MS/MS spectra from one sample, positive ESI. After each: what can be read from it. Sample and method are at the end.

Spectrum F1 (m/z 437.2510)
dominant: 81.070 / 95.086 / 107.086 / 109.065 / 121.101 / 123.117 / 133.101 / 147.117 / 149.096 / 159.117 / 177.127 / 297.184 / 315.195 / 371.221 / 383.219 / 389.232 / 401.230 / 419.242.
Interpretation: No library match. Formula candidates: C22H38NaO7+ (score 0.77, explains 89%). If right, neutral C22H38O7, [M+Na]+. Assuming C22H38NaO7+: main product ions: 419.242 C22H36NaO6+, 315.195 C20H27O3+, 297.184 C20H25O2+, 177.127 C12H17O+, 159.117 C12H15+, 149.096 C10H13O+, 147.117 C11H15+, 133.101 C10H13+, 123.117 C9H15+, 109.065 C7H9O+, 107.086 C8H11+, 95.086 C7H11+, 81.070 C6H9+. Mass differences fit H2O to 419.242, 2 H2O to 401.230, 3 H2O to 383.219. Retention time: 4.9 min.

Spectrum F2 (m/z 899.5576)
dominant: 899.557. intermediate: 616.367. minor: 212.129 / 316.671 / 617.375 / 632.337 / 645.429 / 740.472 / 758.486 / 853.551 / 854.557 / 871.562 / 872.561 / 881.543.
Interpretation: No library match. No confident formula. Mass differences fit CO to 871.562, CH2O2 to 853.551. Retention time: 5.5 min.

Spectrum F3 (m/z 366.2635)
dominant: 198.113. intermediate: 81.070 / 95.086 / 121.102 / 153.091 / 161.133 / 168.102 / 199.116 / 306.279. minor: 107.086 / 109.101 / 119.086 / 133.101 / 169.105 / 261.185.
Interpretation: Ion formula probably C21H36NO4+. Estimated probability 0.70. Retention time: 6.1 min.
Peak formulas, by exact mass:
  81.070 C6H9+
  95.086 C7H11+
  107.086 C8H11+
  109.101 C8H13+
  119.086 C9H11+
  133.101 C10H13+
  153.091 C9H13O2+
  161.133 C12H17+
  168.102 C9H14NO2+
  198.113 C10H16NO3+
  261.185 C17H25O2+

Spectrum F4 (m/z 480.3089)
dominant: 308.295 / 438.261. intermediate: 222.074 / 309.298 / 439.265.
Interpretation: Ion formula probably C23H47NO7P+. Likely class: Glycerophospholipids. Estimated probability 0.65. Retention time: 6.3 min.
Peak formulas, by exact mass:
  308.295 C20H38NO+
  438.261 C20H41NO7P+ loss of C3H6
Ranked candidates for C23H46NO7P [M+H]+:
  GP-NAE 18:1, CCCCCCCCC=CCCCCCCCC(=O)NCCOP(=O)(O)OCC(O)CO, p=0.50
  other, p=0.50

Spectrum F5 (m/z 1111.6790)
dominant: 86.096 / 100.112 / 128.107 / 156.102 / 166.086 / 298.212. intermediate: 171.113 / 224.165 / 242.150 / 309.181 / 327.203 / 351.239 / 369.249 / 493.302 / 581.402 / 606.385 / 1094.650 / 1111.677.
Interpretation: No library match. No confident formula. Fragments with one fitting formula: 171.113 C8H15N2O2+, 156.102 C8H14NO2+, 128.107 C7H14NO+, 100.112 C6H14N+, 86.096 C5H12N+. Retention time: 6.8 min.

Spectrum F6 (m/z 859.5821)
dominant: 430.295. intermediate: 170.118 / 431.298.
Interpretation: [2M+H]+ of C26H39NO4; best candidate, uncertain: CCC(C)c1c(O)c(C(=O)C2C3C(C)CC(C)CC3C=CC2C2(C)OC2C)c(O)n1C. This ion alone may not settle the call. Estimated probability 0.59. Retention time: 7.3 min.
Peak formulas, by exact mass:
  170.118 C9H16NO2+
  430.295 C26H40NO4+

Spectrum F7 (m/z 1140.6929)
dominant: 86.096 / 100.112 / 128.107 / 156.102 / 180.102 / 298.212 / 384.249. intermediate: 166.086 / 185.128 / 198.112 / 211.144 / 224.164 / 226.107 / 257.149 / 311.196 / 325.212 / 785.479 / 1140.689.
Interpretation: [M+H]+ of C58H93N9O14; a weak lead is Clavariopsin D, CCC(C)C1C(O)=NCC(=O)N(C)C(C(C)C)C(O)=NC(Cc2ccc(OC)cc2)C(=O)OC(C(C)C)C(=O)N2CCCCC2C(=O)N(C)C(C(C)C)C(O)=NC(C(C)C)C(=O)N(C)C(CC(=O)O)C(=O)N(C)C(C(C)C)C(=O)N1C or something close to it. Likely class: Peptidomimetics. Estimated probability 0.52. Retention time: 7.7 min.
Peak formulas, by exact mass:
  86.096 C5H12N+
  100.112 C6H14N+
  128.107 C7H14NO+
  156.102 C8H14NO2+
  166.086 C9H12NO2+
  180.102 C10H14NO2+
  185.128 C9H17N2O2+
  198.112 C10H16NO3+
  211.144 C11H19N2O2+
  224.164 C13H22NO2+
  226.107 C11H16NO4+
  257.149 C12H21N2O4+
  298.212 C15H28N3O3+
  311.196 C16H27N2O4+
  325.212 C17H29N2O4+
  384.249 C19H34N3O5+
  1140.689 C58H94N9O14+ precursor

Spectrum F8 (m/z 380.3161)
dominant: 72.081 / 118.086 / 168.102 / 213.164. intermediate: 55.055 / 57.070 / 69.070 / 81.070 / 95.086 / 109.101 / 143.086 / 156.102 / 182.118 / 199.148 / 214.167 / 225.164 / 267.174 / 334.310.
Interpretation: A weak lead: FA 18:2 amide of norvaline, C23H41NO3, [M+H]+. Estimated probability 0.50. Retention time: 7.8 min.
Peak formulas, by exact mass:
  55.055 C4H7+
  57.070 C4H9+
  69.070 C5H9+
  72.081 C4H10N+
  81.070 C6H9+
  95.086 C7H11+
  109.101 C8H13+
  118.086 C5H12NO2+
  143.086 C11H11+
  156.102 C8H14NO2+
  168.102 C9H14NO2+
  182.118 C10H16NO2+
  199.148 C15H19+
  334.310 C22H40NO+ loss of CH2O2

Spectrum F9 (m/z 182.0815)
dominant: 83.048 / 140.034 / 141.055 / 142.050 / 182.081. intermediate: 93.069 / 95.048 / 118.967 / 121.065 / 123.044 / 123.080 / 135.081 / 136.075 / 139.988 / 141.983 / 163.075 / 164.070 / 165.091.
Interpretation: Composition C9H12NO3+; not identified further. Retention time: 7.9 min.

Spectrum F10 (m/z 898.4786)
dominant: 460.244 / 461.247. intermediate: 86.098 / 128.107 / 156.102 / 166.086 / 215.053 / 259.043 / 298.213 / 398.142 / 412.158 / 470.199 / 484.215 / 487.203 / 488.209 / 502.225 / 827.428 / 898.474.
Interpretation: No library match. No confident formula. Fragments with one fitting formula: 156.102 C8H14NO2+, 128.107 C7H14NO+. Retention time: 8.0 min.

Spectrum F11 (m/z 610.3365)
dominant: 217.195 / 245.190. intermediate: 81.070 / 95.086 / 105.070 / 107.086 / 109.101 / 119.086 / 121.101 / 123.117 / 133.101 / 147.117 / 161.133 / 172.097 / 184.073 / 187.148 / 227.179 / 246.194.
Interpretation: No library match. Formula candidates: C35H48NO8+ (score 0.46, explains 96%). Fragments with one fitting formula: 172.097 C8H14NO3+, 161.133 C12H17+, 147.117 C11H15+, 133.101 C10H13+, 123.117 C9H15+, 119.086 C9H11+, 109.101 C8H13+, 107.086 C8H11+, 105.070 C8H9+, 95.086 C7H11+, 81.070 C6H9+. Retention time: 8.1 min.

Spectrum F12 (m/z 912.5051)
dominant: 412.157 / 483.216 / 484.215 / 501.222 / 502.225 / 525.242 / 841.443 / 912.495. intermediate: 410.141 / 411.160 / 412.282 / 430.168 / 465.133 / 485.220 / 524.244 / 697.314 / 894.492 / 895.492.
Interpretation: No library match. No confident formula. Retention time: 8.2 min.

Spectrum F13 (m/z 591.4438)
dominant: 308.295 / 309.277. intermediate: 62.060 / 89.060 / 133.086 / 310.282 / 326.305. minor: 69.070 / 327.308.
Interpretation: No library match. No confident formula. Fragments with one fitting formula: 133.086 C6H13O3+, 89.060 C4H9O2+, 62.060 C2H8NO+. Retention time: 8.5 min.

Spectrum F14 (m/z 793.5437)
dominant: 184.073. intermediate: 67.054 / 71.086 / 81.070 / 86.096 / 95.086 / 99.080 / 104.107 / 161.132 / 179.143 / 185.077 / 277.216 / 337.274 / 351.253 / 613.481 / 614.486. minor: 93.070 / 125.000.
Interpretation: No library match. No confident formula. Mass differences fit C6H12O6 to 613.481. Fragments with one fitting formula: 161.132 C12H17+, 104.107 C5H14NO+, 99.080 C6H11O+, 95.086 C7H11+, 86.096 C5H12N+, 81.070 C6H9+, 71.086 C5H11+, 67.054 C5H7+. Retention time: 8.7 min.

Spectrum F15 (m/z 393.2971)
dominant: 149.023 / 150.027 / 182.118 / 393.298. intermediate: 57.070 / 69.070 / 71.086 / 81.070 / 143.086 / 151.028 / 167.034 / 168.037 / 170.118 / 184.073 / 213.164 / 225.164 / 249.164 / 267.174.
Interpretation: Composition C22H42NaO4+; not identified further. A better scan would help confirm this. Retention time: 9.3 min.

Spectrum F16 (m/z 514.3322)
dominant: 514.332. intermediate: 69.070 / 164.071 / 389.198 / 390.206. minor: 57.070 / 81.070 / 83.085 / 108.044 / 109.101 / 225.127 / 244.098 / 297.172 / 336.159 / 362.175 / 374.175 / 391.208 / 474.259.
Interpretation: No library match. Formula candidates: C34H44NO3+ (score 0.67, explains 90%). Assuming C34H44NO3+: fragment formulas: 390.206 C25H28NO3+, 374.175 C24H24NO3+, 362.175 C23H24NO3+, 336.159 C21H22NO3+, 225.127 C16H17O+, 164.071 C9H10NO2+, 109.101 C8H13+, 108.044 C6H6NO+, 83.085 C6H11+, 81.070 C6H9+, 69.070 C5H9+, 57.070 C4H9+. Retention time: 9.9 min.

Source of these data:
Source: Alternaria
Instrument: Q Exactive
Extract: ethyl acetate
Time: 3 weeks
Material: fungal culture extract
Method: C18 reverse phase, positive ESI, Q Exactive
Title: Chemical and Genetic Fungal Diversity
